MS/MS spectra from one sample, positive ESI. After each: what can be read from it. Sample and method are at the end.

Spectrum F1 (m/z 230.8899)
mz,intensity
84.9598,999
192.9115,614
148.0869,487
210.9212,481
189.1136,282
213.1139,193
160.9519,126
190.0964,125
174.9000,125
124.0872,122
Reads as inorganic or metal-containing ion. A better scan would help confirm this. Confidence 0.78. RT = 6.3 min

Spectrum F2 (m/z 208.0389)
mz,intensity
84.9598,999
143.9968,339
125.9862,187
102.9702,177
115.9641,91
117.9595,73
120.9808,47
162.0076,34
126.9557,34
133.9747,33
Reads as calcium adduct ion (CaC7H10N3O2+). Confidence 0.80. RT = 6.3 min

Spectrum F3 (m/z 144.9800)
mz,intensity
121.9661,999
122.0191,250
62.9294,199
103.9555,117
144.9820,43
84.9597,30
Reads as inorganic or metal-containing ion. Confidence 0.80. RT = 6.3 min

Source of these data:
Acquired on: Q Exactive
Sample metadata: run type: blank
Title: ONR Primary - Rat - fecal
